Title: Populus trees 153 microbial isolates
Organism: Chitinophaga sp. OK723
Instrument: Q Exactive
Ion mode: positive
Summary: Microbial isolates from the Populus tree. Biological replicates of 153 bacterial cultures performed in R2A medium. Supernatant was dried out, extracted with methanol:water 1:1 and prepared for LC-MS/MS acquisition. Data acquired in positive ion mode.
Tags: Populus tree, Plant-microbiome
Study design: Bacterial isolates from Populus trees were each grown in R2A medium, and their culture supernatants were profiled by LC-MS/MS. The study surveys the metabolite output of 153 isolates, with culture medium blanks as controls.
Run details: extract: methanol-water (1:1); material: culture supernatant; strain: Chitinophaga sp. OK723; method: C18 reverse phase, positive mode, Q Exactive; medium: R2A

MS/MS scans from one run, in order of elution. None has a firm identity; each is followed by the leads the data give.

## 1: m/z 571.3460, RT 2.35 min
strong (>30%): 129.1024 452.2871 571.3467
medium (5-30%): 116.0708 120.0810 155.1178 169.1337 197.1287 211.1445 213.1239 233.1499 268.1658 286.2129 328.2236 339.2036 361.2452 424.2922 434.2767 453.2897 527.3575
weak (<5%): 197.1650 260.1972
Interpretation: C26H47N6O8+; most likely C26H46N6O8 as [M+H]+. No structure assigned. A better scan would help confirm this. Confidence 0.81.
Peak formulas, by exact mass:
  571.3467: C26H47N6O8+ (precursor)
  527.3575: C25H47N6O6+ (loss of CO2)
  452.2871: C22H38N5O5+ (loss of C4H9NO3)
  361.2452: C16H33N4O5+
  339.2036: C16H27N4O4+
  328.2236: C16H30N3O4+
  286.2129: C14H28N3O3+
  268.1658: C13H22N3O3+
  260.1972: C12H26N3O3+
  233.1499: C10H21N2O4+
  213.1239: C10H17N2O3+
  211.1445: C11H19N2O2+
  197.1650: C11H21N2O+
  197.1287: C10H17N2O2+
  169.1337: C9H17N2O+
  155.1178: C8H15N2O+
  129.1024: C6H13N2O+
  120.0810: C8H10N+
  116.0708: C5H10NO2+

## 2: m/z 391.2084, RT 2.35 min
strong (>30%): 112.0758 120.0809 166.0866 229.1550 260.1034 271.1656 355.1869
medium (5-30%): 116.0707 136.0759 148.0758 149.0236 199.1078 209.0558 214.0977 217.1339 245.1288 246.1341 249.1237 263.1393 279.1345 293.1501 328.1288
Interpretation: Best ion formula, uncertain: C17H31N2O8+. Confidence 0.52.
Peak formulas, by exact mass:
  355.1869: C17H27N2O6+ (loss of 2 H2O)
  293.1501: C15H21N2O4+ (loss of C2H10O4)
  279.1345: C14H19N2O4+ (loss of C3H12O4)
  271.1656: C13H23N2O4+ (loss of C4H8O4)
  263.1393: C14H19N2O3+ (loss of C3H12O5)
  246.1341: C11H20NO5+ (loss of C6H11NO3)
  245.1288: C14H17N2O2+ (loss of C3H14O6)
  229.1550: C11H21N2O3+ (loss of C6H10O5)
  209.0558: C9H9N2O4+ (loss of C8H22O4)
  199.1078: C9H15N2O3+ (loss of C8H16O5)
  166.0866: C9H12NO2+
  149.0236: C8H5O3+
  148.0758: C9H10NO+
  136.0759: C8H10NO+
  120.0809: C8H10N+
  116.0707: C5H10NO2+
  112.0758: C6H10NO+

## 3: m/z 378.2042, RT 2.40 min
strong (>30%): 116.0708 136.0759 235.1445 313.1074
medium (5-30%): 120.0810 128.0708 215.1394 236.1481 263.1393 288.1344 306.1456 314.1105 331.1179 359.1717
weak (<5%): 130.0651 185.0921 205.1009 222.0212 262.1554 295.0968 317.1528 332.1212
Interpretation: [M+H]+ of C19H27N3O5; a weak lead is Tyr-Val-Pro, CC(C)C(NC(=O)C(N)Cc1ccc(O)cc1)C(=O)N1CCCC1C(=O)O or something close to it. Confidence 0.66.
Peak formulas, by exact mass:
  306.1456: C15H20N3O4+ (loss of C4H8O)
  288.1344: C15H18N3O3+ (loss of C4H10O2)
  263.1393: C14H19N2O3+ (loss of C5H9NO2)
  262.1554: C14H20N3O2+ (loss of C5H8O3)
  235.1445: C13H19N2O2+ (loss of C6H9NO3)
  215.1394: C10H19N2O3+ (loss of C9H9NO2)
  205.1009: C16H13+ (loss of C3H15N3O5)
  136.0759: C8H10NO+
  128.0708: C6H10NO2+
  120.0810: C8H10N+
  116.0708: C5H10NO2+
Structure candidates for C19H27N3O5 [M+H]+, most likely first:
  Tyr-Val-Pro, CC(C)C(NC(=O)C(N)Cc1ccc(O)cc1)C(=O)N1CCCC1C(=O)O 66%
  Val-Tyr-Pro, CC(C)C(N)C(=O)NC(Cc1ccc(O)cc1)C(=O)N1CCCC1C(=O)O 12%
  none of these 22%

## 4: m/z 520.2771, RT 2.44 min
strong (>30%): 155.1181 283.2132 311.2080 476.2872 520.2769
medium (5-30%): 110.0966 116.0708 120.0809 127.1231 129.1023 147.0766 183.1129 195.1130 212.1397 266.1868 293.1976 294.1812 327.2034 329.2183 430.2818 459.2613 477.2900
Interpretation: Candidate ion formulas, none certain: C25H38N5O7+ (95% of fragment height). Mass differences fit CO2 to 476.2872. Low-mass fragments fit 155.1181 C8H15N2O+, 147.0766 C5H11N2O3+, 129.1023 C6H13N2O+, 127.1231 C7H15N2+, 120.0809 C8H10N+, 116.0708 C5H10NO2+, 110.0966 C7H12N+.

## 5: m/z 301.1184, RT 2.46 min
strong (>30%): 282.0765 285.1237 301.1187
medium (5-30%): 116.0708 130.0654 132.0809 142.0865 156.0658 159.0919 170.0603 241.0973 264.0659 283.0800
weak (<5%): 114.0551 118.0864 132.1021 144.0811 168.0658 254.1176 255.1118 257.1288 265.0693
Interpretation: Best ion formula, uncertain: C16H17N2O4+.

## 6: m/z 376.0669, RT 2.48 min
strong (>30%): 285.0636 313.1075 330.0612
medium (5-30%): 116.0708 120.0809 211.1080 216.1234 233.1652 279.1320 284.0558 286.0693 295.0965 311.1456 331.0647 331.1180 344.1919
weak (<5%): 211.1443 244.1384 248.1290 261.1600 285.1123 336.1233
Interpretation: Mass differences fit CH2O2 to 330.0612. Low-mass fragments fit 120.0809 C8H10N+, 116.0708 C5H10NO2+.

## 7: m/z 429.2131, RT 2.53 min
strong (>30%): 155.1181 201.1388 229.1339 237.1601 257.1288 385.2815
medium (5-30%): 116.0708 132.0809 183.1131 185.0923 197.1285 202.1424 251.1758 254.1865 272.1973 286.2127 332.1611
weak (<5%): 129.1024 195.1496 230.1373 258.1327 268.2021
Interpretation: C22H29N4O5+; most likely C22H28N4O5 as [M+H]+. No structure assigned. Confidence 0.89.
Peak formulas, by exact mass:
  332.1611: C17H22N3O4+ (loss of C5H7NO)
  257.1288: C15H17N2O2+ (loss of C7H12N2O3)
  254.1865: C13H24N3O2+ (loss of C9H5NO3)
  251.1758: C14H23N2O2+ (loss of C8H6N2O3)
  237.1601: C13H21N2O2+ (loss of C9H8N2O3)
  229.1339: C14H17N2O+
  201.1388: C13H17N2+
  197.1285: C10H17N2O2+
  195.1496: C11H19N2O+
  185.0923: C8H13N2O3+
  183.1131: C9H15N2O2+
  155.1181: C8H15N2O+
  132.0809: C9H10N+
  129.1024: C6H13N2O+
  116.0708: C5H10NO2+

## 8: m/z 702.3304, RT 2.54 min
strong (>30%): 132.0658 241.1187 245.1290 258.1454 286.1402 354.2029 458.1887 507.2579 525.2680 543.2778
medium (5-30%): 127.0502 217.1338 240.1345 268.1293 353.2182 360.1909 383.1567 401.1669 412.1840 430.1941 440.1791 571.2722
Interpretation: C29H48N7O13+; most likely C29H47N7O13 as [M+H]+. No structure assigned. Confidence 0.81.
Peak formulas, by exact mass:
  571.2722: C24H39N6O10+ (loss of C5H9NO3)
  440.1791: C18H26N5O8+
  430.1941: C17H28N5O8+
  412.1840: C17H26N5O7+
  383.1567: C16H23N4O7+
  286.1402: C12H20N3O5+
  268.1293: C12H18N3O4+
  245.1290: C14H17N2O2+
  241.1187: C11H17N2O4+
  240.1345: C11H18N3O3+
  217.1338: C13H17N2O+
  132.0658: C5H10NO3+
  127.0502: C5H7N2O2+

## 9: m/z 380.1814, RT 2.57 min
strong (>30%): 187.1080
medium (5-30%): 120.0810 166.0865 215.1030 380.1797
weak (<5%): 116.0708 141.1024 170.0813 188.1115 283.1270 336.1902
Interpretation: [M+H]+ of C18H25N3O6; a weak lead is Asp-Val-Phe, CC(C)C(NC(=O)C(N)CC(=O)O)C(=O)NC(Cc1ccccc1)C(=O)O or something close to it. Confidence 0.53.
Peak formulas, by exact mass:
  380.1797: C18H26N3O6+ (precursor)
  215.1030: C9H15N2O4+ (loss of C9H11NO2)
  187.1080: C8H15N2O3+ (loss of C10H11NO3)
  166.0865: C9H12NO2+
  120.0810: C8H10N+
  116.0708: C5H10NO2+
Structure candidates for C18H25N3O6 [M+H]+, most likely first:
  Asp-Val-Phe, CC(C)C(NC(=O)C(N)CC(=O)O)C(=O)NC(Cc1ccccc1)C(=O)O 53%
  none of these 47%

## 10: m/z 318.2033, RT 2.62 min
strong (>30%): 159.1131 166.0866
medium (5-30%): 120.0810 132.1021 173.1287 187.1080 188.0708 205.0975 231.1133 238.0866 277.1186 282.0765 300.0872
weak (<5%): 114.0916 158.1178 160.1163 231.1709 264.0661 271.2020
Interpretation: Low-mass fragments fit 173.1287 C8H17N2O2+, 159.1131 C7H15N2O2+, 132.1021 C6H14NO2+, 120.0810 C8H10N+. Commonly read as 120.0810 (phenylalanine immonium), though other structures fit.

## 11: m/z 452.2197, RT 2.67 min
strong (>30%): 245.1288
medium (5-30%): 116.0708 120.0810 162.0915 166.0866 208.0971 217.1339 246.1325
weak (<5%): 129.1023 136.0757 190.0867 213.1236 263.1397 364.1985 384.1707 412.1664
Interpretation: Best ion formula, uncertain: C25H30N3O5+. Confidence 0.69.
Peak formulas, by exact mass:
  384.1707: C24H22N3O2+ (loss of CH8O3)
  245.1288: C14H17N2O2+
  217.1339: C13H17N2O+
  208.0971: C11H14NO3+
  166.0866: C9H12NO2+
  162.0915: C10H12NO+
  120.0810: C8H10N+
  116.0708: C5H10NO2+

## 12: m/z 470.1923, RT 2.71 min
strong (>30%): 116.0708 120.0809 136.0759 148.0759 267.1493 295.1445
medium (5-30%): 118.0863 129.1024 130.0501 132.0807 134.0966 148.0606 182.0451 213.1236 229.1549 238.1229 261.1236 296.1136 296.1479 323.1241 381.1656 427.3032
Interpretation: C24H28N3O7+; most likely C24H27N3O7 as [M+H]+. No structure assigned. Confidence 0.77.
Peak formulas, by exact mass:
  381.1656: C18H25N2O7+ (loss of C6H3N)
  323.1241: C15H19N2O6+ (loss of C9H9NO)
  296.1136: C14H18NO6+ (loss of C10H10N2O)
  295.1445: C18H19N2O2+ (loss of C6H9NO5)
  267.1493: C17H19N2O+
  261.1236: C14H17N2O3+
  238.1229: C16H16NO+
  229.1549: C11H21N2O3+
  213.1236: C10H17N2O3+
  182.0451: C8H8NO4+
  148.0759: C9H10NO+
  148.0606: C5H10NO4+
  136.0759: C8H10NO+
  134.0966: C9H12N+
  132.0807: C9H10N+
  130.0501: C5H8NO3+
  129.1024: C6H13N2O+
  120.0809: C8H10N+
  118.0863: C5H12NO2+
  116.0708: C5H10NO2+

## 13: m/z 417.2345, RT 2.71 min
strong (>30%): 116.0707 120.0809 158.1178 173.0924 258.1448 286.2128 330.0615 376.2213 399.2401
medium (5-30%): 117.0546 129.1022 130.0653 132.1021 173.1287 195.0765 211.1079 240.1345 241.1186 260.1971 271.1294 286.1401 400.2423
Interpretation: C18H33N4O7+; most likely C18H32N4O7 as [M+H]+. No structure assigned. A better scan would help confirm this. Confidence 0.91.
Peak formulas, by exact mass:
  286.2128: C14H28N3O3+ (loss of C4H5NO4)
  286.1401: C12H20N3O5+ (loss of C6H13NO2)
  271.1294: C12H19N2O5+ (loss of C6H14N2O2)
  260.1971: C12H26N3O3+ (loss of C6H7NO4)
  258.1448: C11H20N3O4+ (loss of C7H13NO3)
  241.1186: C11H17N2O4+ (loss of C7H16N2O3)
  240.1345: C11H18N3O3+ (loss of C7H15NO4)
  211.1079: C10H15N2O3+
  195.0765: C9H11N2O3+
  173.1287: C8H17N2O2+
  173.0924: C7H13N2O3+
  158.1178: C8H16NO2+
  132.1021: C6H14NO2+
  130.0653: C9H8N+
  129.1022: C6H13N2O+
  120.0809: C8H10N+
  117.0546: C5H9O3+
  116.0707: C5H10NO2+

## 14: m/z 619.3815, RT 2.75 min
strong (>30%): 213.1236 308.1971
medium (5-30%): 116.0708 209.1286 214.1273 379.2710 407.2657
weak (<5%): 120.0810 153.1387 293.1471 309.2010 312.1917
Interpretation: C31H51N6O7+; most likely C31H50N6O7 as [M+H]+. No structure assigned. Confidence 0.84.
Peak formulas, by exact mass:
  407.2657: C21H35N4O4+
  379.2710: C20H35N4O3+
  312.1917: C15H26N3O4+
  308.1971: C16H26N3O3+
  213.1236: C10H17N2O3+
  209.1286: C11H17N2O2+
  116.0708: C5H10NO2+

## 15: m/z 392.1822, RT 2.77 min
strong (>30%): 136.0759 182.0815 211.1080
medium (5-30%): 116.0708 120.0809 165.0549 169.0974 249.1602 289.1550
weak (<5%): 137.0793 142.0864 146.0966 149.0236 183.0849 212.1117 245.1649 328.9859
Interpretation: C19H26N3O6+; most likely C19H25N3O6 as [M+H]+. No structure assigned. Confidence 0.79.
Peak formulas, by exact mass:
  289.1550: C16H21N2O3+ (loss of C3H5NO3)
  249.1602: C14H21N2O2+ (loss of C5H5NO4)
  211.1080: C10H15N2O3+ (loss of C9H11NO3)
  182.0815: C9H12NO3+
  169.0974: C8H13N2O2+
  165.0549: C9H9O3+
  149.0236: C8H5O3+
  146.0966: C10H12N+
  136.0759: C8H10NO+
  120.0809: C8H10N+
  116.0708: C5H10NO2+

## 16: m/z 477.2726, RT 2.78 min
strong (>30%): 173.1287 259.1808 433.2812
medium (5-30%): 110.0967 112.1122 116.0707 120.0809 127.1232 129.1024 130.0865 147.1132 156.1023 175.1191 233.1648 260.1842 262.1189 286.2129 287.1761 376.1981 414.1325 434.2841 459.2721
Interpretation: Low-mass fragments fit 173.1287 C8H17N2O2+, 156.1023 C8H14NO2+, 147.1132 C6H15N2O2+, 130.0865 C6H12NO2+, 129.1024 C6H13N2O+, 127.1232 C7H15N2+, 120.0809 C8H10N+, 116.0707 C5H10NO2+, 112.1122 C7H14N+, 110.0967 C7H12N+. Commonly read as 120.0809 (phenylalanine immonium), though other structures fit.

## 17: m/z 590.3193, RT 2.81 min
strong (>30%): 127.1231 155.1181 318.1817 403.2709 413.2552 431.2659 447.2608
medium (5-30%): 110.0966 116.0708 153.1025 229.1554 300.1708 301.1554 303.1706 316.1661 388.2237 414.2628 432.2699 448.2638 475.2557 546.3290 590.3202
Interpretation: C29H44N5O8+; most likely C29H43N5O8 as [M+H]+. No structure assigned. Confidence 0.79.
Peak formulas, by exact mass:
  590.3202: C29H44N5O8+ (precursor)
  546.3290: C28H44N5O6+ (loss of CO2)
  475.2557: C24H35N4O6+ (loss of C5H9NO2)
  447.2608: C23H35N4O5+ (loss of C6H9NO3)
  388.2237: C21H30N3O4+
  318.1817: C17H24N3O3+
  316.1661: C17H22N3O3+
  303.1706: C17H23N2O3+
  301.1554: C17H21N2O3+
  300.1708: C17H22N3O2+
  229.1554: C11H21N2O3+
  155.1181: C8H15N2O+
  153.1025: C8H13N2O+
  127.1231: C7H15N2+
  116.0708: C5H10NO2+
  110.0966: C7H12N+

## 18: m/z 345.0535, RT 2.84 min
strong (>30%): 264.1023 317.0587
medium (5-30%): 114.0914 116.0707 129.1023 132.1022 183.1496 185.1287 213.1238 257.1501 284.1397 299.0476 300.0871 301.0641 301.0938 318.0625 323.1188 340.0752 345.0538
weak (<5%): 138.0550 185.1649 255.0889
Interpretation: Mass differences fit CO to 317.0587, CO2 to 301.0641. Low-mass fragments fit 132.1022 C6H14NO2+, 129.1023 C6H13N2O+, 116.0707 C5H10NO2+, 114.0914 C6H12NO+.

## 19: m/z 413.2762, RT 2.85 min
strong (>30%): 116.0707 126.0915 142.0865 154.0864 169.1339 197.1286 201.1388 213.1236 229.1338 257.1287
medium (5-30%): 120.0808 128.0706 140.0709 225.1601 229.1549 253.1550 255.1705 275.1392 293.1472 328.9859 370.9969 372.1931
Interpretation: C20H37N4O5+; most likely C20H36N4O5 as [M+H]+. No structure assigned. A better scan would help confirm this. Confidence 0.90.
Peak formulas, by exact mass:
  255.1705: C13H23N2O3+ (loss of C7H14N2O2)
  253.1550: C13H21N2O3+ (loss of C7H16N2O2)
  229.1549: C11H21N2O3+ (loss of C9H16N2O2)
  225.1601: C12H21N2O2+ (loss of C8H16N2O3)
  213.1236: C10H17N2O3+
  201.1388: C13H17N2+
  197.1286: C10H17N2O2+
  169.1339: C9H17N2O+
  154.0864: C8H12NO2+
  142.0865: C7H12NO2+
  140.0709: C7H10NO2+
  128.0706: C6H10NO2+
  126.0915: C7H12NO+
  120.0808: C8H10N+
  116.0707: C5H10NO2+

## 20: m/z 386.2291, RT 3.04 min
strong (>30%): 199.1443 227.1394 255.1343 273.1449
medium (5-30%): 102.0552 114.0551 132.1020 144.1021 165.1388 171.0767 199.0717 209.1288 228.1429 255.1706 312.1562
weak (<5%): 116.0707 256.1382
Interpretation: C18H32N3O6+; most likely C18H31N3O6 as [M+H]+. No structure assigned. Confidence 0.76.
Peak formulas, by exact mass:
  312.1562: C14H22N3O5+ (loss of C4H10O)
  273.1449: C12H21N2O5+ (loss of C6H11NO)
  255.1706: C13H23N2O3+ (loss of C5H9NO3)
  255.1343: C12H19N2O4+ (loss of C6H13NO2)
  227.1394: C11H19N2O3+ (loss of C7H13NO3)
  209.1288: C11H17N2O2+ (loss of C7H15NO4)
  199.1443: C10H19N2O2+ (loss of C8H13NO4)
  199.0717: C8H11N2O4+ (loss of C10H21NO2)
  171.0767: C7H11N2O3+
  165.1388: C10H17N2+
  144.1021: C7H14NO2+
  132.1020: C6H14NO2+
  116.0707: C5H10NO2+
  114.0551: C5H8NO2+
  102.0552: C4H8NO2+

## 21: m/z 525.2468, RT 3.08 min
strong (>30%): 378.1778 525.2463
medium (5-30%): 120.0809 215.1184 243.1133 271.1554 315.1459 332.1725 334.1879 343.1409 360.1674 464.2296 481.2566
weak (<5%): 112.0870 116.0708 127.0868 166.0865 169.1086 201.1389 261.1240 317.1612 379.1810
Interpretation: C26H33N6O6+; most likely C26H32N6O6 as [M+H]+. No structure assigned. Confidence 0.84.
Peak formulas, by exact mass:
  525.2463: C26H33N6O6+ (precursor)
  481.2566: C25H33N6O4+ (loss of CO2)
  464.2296: C25H30N5O4+ (loss of CH3NO2)
  378.1778: C17H24N5O5+ (loss of C9H9NO)
  360.1674: C17H22N5O4+ (loss of C9H11NO2)
  343.1409: C17H19N4O4+ (loss of C9H14N2O2)
  334.1879: C16H24N5O3+ (loss of C10H9NO3)
  332.1725: C16H22N5O3+ (loss of C10H11NO3)
  317.1612: C16H21N4O3+
  315.1459: C16H19N4O3+
  271.1554: C15H19N4O+
  261.1240: C14H17N2O3+
  243.1133: C14H15N2O2+
  215.1184: C13H15N2O+
  201.1389: C13H17N2+
  169.1086: C7H13N4O+
  166.0865: C9H12NO2+
  127.0868: C6H11N2O+
  120.0809: C8H10N+
  116.0708: C5H10NO2+
  112.0870: C5H10N3+

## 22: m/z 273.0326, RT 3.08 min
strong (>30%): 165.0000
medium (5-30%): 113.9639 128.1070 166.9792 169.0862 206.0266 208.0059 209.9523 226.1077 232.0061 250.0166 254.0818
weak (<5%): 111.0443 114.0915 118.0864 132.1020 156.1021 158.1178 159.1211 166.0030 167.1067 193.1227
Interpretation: Candidate ion formulas, none certain: C13H9N2O3S+ (39% of fragment height).
